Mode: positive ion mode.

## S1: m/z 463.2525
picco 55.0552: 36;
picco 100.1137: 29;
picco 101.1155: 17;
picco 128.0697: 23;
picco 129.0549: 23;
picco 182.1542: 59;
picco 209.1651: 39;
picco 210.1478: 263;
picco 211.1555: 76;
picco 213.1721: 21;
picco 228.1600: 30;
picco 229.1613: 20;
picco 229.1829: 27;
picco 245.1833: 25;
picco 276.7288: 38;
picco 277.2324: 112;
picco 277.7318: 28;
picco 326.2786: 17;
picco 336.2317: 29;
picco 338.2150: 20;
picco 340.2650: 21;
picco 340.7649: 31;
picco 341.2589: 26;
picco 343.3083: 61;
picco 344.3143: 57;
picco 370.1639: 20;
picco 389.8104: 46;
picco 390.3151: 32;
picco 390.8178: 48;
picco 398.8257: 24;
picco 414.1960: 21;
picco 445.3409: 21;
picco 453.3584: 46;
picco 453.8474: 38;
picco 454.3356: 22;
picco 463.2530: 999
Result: Ion formula probably C27H32FN4O2+. Retention 621 s.

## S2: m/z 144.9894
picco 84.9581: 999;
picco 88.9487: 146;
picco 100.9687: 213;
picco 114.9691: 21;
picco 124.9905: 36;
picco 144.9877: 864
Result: Likely inorganic or metal-containing ion. Retention 622 s.

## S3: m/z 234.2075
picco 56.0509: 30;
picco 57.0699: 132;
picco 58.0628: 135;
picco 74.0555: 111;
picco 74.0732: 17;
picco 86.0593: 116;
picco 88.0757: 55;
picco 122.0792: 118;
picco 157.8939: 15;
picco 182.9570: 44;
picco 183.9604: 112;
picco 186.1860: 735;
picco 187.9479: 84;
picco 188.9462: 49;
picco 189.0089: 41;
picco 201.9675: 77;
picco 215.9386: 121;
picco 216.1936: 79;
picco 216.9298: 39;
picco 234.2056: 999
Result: Likely formula C12H27NO3 ([M+H]+, ion C12H28NO3+). Retention 623 s.
Annotated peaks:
57.0699 = C4H9+
86.0593 = C4H8NO+
88.0757 = C4H10NO+
186.1860 = C11H24NO+ (loss of CH4O2)
234.2056 = C12H28NO3+ (precursor)
Ranked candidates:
N,N-bis(2-hydroxyethyl)octan-1-amine oxide, CCCCCCCC[N+]([O-])(CCO)CCO as [M+H]+: 0.11
12-Hydroxy lauric acid, O=C(O)CCCCCCCCCCCO as [M+NH4]+: 0.03
none of these: 0.86

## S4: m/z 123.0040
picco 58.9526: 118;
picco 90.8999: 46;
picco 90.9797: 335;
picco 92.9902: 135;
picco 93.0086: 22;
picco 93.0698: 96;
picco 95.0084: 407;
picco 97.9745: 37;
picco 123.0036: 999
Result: Likely inorganic or metal-containing ion. Retention 625 s.

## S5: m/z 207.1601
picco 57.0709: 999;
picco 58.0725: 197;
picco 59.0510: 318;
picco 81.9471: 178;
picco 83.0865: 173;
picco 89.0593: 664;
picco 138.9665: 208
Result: Likely Triethylene glycol monobutyl ether, CCCCOCCOCCOCCO (C10H22O4, [M+H]+). Class: Organooxygen compounds. A better scan would help confirm this. Retention 628 s.
Annotated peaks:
57.0709 = C4H9+ (*CCCC)
83.0865 = C6H11+
89.0593 = C4H9O2+ (*CCOCCO)
Ranked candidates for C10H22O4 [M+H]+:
Triethylene glycol monobutyl ether, CCCCOCCOCCOCCO: 0.85
none of these: 0.15

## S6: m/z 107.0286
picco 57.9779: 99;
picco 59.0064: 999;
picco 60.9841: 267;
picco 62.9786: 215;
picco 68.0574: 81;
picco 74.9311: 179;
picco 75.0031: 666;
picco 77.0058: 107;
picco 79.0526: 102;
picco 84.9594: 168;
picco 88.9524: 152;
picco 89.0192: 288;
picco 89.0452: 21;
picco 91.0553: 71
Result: Mass differences fit CH4O to 75.0031. Formula: undetermined. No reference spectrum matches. Retention 634 s.

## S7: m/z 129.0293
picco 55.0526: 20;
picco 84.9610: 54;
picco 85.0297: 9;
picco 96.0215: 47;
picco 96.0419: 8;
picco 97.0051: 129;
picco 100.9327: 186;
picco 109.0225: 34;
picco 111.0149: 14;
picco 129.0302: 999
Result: Likely inorganic or metal-containing ion. Retention 634 s.

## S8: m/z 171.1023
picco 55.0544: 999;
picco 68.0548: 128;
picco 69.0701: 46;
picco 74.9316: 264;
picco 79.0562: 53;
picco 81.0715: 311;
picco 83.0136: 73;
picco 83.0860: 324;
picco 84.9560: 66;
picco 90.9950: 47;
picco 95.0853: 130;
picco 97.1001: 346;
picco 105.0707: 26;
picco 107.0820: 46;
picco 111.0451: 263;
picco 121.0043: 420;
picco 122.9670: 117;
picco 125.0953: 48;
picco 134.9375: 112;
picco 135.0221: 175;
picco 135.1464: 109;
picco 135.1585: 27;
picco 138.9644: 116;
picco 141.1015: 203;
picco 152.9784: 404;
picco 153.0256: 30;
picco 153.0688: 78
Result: The ion is C9H15O3+. A better scan would help confirm this. Some main peaks are unassigned, so the spectrum may be mixed. Retention 636 s.

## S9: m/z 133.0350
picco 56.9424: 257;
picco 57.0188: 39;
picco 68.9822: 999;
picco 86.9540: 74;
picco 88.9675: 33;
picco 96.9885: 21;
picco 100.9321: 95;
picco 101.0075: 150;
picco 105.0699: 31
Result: Likely magnesium adduct ion: MgC3H9O4+. Retention 643 s.

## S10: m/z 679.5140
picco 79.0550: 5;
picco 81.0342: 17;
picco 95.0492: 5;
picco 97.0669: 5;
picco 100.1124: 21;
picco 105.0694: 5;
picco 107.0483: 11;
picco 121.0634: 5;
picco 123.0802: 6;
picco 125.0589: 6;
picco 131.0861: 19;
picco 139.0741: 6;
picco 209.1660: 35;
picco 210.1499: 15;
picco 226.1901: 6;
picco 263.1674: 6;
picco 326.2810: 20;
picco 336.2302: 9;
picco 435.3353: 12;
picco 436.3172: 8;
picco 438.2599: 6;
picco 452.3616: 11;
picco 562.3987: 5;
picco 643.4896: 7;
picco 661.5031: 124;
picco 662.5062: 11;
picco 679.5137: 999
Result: [M+H]+ of C36H66N6O6; best candidate, uncertain: O=C1CCCCC(=O)NCCCCCCNC(=O)CCCCC(=O)NCCCCCCNC(=O)CCCCC(=O)NCCCCCCN1. Retention 665 s.
Annotated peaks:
79.0550 = C6H7+
81.0342 = C5H5O+
95.0492 = C6H7O+
100.1124 = C6H14N+
105.0694 = C8H9+
123.0802 = C8H11O+
131.0861 = C10H11+
209.1660 = C12H21N2O+
210.1499 = C12H20NO2+
326.2810 = C18H36N3O2+
435.3353 = C24H43N4O3+
436.3172 = C24H42N3O4+
438.2599 = C22H36N3O6+
452.3616 = C24H46N5O3+
562.3987 = C30H52N5O5+
643.4896 = C36H63N6O4+ (loss of 2 H2O)
661.5031 = C36H65N6O5+ (loss of H2O)
679.5137 = C36H67N6O6+ (precursor)
Ranked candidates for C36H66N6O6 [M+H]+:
O=C1CCCCC(=O)NCCCCCCNC(=O)CCCCC(=O)NCCCCCCNC(=O)CCCCC(=O)NCCCCCCN1: 0.58
none of these: 0.42

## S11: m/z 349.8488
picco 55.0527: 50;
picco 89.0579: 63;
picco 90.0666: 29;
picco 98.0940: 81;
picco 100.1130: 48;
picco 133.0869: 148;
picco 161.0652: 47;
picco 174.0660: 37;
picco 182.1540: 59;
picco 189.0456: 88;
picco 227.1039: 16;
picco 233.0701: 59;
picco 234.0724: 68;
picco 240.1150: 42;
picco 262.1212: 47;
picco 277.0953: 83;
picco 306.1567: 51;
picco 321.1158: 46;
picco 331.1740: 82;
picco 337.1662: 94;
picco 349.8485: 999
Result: Formula: undetermined. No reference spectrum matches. Retention 665 s.

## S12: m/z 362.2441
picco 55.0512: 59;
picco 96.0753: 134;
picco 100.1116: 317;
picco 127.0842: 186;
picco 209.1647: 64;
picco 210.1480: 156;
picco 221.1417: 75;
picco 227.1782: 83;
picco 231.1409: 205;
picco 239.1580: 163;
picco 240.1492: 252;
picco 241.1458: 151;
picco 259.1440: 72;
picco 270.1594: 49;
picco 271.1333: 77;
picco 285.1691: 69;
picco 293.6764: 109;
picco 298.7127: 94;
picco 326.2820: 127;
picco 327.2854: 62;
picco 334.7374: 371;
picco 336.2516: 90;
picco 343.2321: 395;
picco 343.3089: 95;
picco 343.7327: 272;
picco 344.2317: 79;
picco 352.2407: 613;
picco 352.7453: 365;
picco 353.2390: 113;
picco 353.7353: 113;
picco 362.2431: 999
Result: Mass differences fit H2O to 344.2317. Formula: undetermined. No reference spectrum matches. Retention 669 s.

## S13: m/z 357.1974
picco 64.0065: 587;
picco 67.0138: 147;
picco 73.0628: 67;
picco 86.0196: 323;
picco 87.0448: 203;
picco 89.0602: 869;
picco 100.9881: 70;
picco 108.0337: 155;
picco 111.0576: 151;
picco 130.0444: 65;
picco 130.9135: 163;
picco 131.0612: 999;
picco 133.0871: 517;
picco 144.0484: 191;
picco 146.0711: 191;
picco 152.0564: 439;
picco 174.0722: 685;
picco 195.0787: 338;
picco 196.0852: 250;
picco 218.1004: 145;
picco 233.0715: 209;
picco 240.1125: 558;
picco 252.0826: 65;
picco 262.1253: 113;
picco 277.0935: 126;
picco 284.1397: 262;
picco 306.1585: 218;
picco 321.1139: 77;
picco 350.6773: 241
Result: Ranked ion formulas (unconfirmed): C15H35O5P2+ (score 0.21, explains 70%). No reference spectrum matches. Retention 673 s.

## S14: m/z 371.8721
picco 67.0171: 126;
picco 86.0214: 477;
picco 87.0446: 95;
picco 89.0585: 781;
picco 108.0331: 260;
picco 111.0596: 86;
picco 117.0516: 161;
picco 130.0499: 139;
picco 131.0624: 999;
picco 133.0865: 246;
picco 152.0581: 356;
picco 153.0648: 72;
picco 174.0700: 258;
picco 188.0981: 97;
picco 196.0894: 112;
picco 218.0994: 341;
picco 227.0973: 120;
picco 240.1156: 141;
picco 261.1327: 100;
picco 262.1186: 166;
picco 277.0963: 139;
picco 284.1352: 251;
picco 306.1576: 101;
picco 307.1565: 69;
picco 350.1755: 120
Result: Formula: undetermined. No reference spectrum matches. Retention 679 s.

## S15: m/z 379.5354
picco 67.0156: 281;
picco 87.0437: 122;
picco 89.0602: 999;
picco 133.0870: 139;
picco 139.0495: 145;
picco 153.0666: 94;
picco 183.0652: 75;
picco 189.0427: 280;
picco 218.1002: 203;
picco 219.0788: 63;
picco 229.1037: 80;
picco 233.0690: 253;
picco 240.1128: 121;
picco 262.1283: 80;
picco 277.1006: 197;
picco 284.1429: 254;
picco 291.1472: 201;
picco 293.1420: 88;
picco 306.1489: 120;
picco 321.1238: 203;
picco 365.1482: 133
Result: Formula: undetermined. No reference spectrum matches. Retention 680 s.

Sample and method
Sample origin: Mus musculus
Instrument: 6545 Q-TOF LC/MS
Run details: health: healthy; material: bronchoalveolar lavage fluid; extract: chloroform-methanol-water (1:3:1); treatment: no ARDS, untreated; latitude and longitude as deposited: 40.00 N, 83.02 W
Study: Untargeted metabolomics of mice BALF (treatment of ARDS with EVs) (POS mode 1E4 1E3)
